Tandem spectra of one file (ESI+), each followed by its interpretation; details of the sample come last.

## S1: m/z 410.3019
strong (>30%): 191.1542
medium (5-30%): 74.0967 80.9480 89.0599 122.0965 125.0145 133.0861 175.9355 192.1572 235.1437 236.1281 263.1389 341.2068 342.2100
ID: C22H40N3O4+; most likely C22H36N2O4 as [M+NH4]+. No structure assigned. Observed at 337 s.
Assigned peaks: 74.0967 C4H12N+; 122.0965 C8H12N+; 191.1542 C12H19N2+; 235.1437 C13H19N2O2+; 236.1281 C13H18NO3+

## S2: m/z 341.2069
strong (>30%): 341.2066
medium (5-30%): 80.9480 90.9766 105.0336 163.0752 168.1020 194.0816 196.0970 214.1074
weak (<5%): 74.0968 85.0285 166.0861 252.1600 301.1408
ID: Low-mass fragments fit 85.0285 C4H5O2+, 74.0968 C4H12N+. Candidate ion formulas, none certain: C17H29N2O5+, score 0.28. Observed at 337 s.

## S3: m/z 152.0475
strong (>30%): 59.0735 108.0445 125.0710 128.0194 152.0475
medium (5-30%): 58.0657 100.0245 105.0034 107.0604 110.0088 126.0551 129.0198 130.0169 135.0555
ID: Composition C6H11KNO+; not identified further. Another ion of the same compound would help confirm this. Some main peaks are unassigned, so the spectrum may be mixed. Observed at 337 s.

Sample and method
Species: Homo sapiens
Mass spectrometer: Q Exactive
Study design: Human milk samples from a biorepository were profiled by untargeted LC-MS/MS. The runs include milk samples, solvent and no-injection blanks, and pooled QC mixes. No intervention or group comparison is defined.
Run details: material: human milk
MassIVE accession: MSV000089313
